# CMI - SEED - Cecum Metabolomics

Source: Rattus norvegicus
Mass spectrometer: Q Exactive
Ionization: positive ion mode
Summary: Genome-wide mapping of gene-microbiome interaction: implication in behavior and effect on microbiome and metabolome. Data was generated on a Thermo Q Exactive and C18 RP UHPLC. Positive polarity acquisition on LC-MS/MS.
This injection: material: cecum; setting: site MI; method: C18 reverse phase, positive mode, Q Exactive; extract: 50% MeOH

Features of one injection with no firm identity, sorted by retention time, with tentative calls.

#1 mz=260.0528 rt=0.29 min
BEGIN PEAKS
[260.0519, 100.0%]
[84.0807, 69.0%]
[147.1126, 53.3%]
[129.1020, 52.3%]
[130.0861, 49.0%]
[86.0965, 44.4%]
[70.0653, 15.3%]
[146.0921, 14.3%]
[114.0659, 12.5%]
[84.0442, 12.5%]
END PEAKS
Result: Tentative composition C11H11NNaO5+. Another ion of the same compound would help confirm this.

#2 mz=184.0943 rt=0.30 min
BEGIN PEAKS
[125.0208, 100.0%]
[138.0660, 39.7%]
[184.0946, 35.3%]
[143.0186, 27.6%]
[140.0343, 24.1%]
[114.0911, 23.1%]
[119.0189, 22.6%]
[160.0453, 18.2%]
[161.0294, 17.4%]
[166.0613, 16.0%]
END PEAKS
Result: Tentatively Carnitine, C[N+](C)(C)CC(O)CC(=O)O (C7H15NO3, [M+Na]+).

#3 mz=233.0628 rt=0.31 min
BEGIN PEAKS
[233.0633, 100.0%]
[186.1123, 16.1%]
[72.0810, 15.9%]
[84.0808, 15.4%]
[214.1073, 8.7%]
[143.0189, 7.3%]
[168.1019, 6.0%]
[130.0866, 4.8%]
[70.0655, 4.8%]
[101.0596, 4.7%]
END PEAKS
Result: Fragments with one fitting formula: 101.0596 C5H9O2+.

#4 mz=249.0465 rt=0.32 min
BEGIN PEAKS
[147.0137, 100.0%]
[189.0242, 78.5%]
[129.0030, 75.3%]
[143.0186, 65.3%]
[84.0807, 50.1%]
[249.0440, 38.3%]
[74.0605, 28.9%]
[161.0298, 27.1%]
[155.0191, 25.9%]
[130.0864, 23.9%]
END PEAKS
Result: No annotation.

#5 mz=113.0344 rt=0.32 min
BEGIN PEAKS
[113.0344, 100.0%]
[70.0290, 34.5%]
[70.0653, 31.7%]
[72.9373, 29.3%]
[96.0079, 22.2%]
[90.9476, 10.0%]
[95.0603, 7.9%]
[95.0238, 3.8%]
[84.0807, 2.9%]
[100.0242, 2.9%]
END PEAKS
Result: [M+H]+ of C4H4N2O2, probably Uracil, O=c1cc[nH]c(=O)[nH]1.

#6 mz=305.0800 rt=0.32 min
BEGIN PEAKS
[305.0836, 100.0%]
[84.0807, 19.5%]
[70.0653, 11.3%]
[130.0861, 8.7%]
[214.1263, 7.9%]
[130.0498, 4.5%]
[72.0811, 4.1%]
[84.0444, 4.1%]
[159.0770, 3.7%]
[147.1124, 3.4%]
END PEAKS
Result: Fragments with one fitting formula: 147.1124 C6H15N2O2+, 130.0861 C6H12NO2+, 130.0498 C5H8NO3+, 84.0807 C5H10N+, 84.0444 C4H6NO+, 72.0811 C4H10N+, 70.0653 C4H8N+. Formula candidates: C11H17N2O6S+, score 0.12.

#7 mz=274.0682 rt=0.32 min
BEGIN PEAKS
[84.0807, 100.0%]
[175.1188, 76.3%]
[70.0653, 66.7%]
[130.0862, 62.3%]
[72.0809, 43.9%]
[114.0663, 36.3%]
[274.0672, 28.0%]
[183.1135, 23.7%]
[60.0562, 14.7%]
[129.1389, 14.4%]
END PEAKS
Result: Fragments with one fitting formula: 130.0862 C6H12NO2+, 114.0663 C4H8N3O+, 84.0807 C5H10N+, 72.0809 C4H10N+, 70.0653 C4H8N+.

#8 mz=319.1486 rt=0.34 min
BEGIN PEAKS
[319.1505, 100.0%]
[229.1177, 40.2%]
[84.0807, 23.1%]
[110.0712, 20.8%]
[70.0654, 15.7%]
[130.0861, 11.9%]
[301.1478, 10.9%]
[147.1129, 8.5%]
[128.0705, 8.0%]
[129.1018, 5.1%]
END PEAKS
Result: Fragments with one fitting formula: 147.1129 C6H15N2O2+, 130.0861 C6H12NO2+, 129.1018 C6H13N2O+, 128.0705 C6H10NO2+, 110.0712 C5H8N3+, 84.0807 C5H10N+, 70.0654 C4H8N+.

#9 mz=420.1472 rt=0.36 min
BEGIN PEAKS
[420.1462, 100.0%] precursor
[258.0945, 10.2%] C9H17NNaO6+
[84.0807, 8.3%] C5H10N+
[129.1014, 3.2%]
[70.0654, 2.7%] C4H8N+
[110.0596, 2.1%] C6H8NO+
[230.0622, 2.0%]
[322.1717, 2.0%]
[116.9585, 1.9%]
[74.9987, 1.9%]
END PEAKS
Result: C15H27NNaO11+; most likely C15H27NO11 as [M+Na]+. No structure assigned. A better scan would help confirm this. Estimated probability 0.78.

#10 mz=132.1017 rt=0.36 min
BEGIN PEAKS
[86.0964, 100.0%] C5H12N+ (CH2O2 lost)
[90.0548, 78.5%] C3H8NO2+ (C3H6 lost)
[87.0262, 7.4%]
[72.9373, 5.8%]
[61.0110, 4.3%]
END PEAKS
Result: Tentatively Leucine, CC(C)CC(N)C(=O)O or a related isomer (C6H13NO2, [M+H]+). Estimated probability 0.55.
Structure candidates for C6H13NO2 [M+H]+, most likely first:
  Leucine, CC(C)CC(N)C(=O)O (55%)
  Isoleucine, CCC(C)C(N)C(=O)O (6%)
  other (39%)

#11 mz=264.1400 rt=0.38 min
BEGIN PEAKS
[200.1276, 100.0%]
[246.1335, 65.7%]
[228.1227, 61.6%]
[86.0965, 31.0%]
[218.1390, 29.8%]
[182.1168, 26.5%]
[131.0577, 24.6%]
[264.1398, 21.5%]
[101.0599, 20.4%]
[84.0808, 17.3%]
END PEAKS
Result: Fragments with one fitting formula: 86.0965 C5H12N+, 84.0808 C5H10N+.

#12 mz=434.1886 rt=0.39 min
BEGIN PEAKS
[434.1884, 100.0%] precursor
[169.0969, 39.7%] C8H13N2O2+
[201.0689, 25.8%]
[72.0809, 19.4%] C4H10N+
[127.0863, 15.7%] C6H11N2O+
[323.1567, 11.9%] C12H27N4O2S2+
[70.0653, 7.4%] C4H8N+
[306.1300, 6.8%] C12H24N3O2S2+
[416.1764, 6.4%] C17H30N5O3S2+ (H2O lost)
[240.1699, 4.9%] C12H22N3O2+
END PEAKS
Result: C17H32N5O4S2+; most likely C17H31N5O4S2 as [M+H]+. No structure assigned. Class: Carboxylic acids and derivatives. Estimated probability 0.87.

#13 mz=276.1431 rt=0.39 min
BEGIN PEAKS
[230.1383, 100.0%] C11H20NO4+ (CH2O2 lost)
[276.1449, 90.6%] precursor
[258.1324, 78.2%] C12H20NO5+ (H2O lost)
[159.0275, 76.7%]
[86.0964, 58.1%] C5H12N+
[84.0807, 55.6%] C5H10N+
[138.0546, 50.6%] C7H8NO2+
[132.1017, 43.5%] C6H14NO2+
[126.0549, 33.5%] C6H8NO2+
[88.0393, 31.1%] C3H6NO2+
END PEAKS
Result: Tentative composition C12H22NO6+. A better scan would help confirm this. Estimated probability 0.78.

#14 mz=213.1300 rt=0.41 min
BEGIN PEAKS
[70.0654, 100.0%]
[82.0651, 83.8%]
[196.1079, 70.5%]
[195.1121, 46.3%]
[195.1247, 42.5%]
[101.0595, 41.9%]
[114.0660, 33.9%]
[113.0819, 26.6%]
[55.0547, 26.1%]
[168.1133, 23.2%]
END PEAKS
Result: Fragments with one fitting formula: 55.0547 C4H7+.

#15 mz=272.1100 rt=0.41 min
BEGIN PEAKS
[272.1090, 100.0%] precursor
[70.0654, 14.8%] C4H8N+
[84.0807, 8.5%] C5H10N+
[175.1188, 8.1%]
[152.0697, 7.3%] C8H10NO2+
[114.0658, 4.9%]
[116.0699, 4.6%] C5H10NO2+
[226.0704, 4.1%]
[86.0961, 4.0%] C5H12N+
[128.0699, 2.7%] C6H10NO2+
END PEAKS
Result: Tentative composition C10H19NNaO6+. Another ion of the same compound would help confirm this. Estimated probability 0.89.
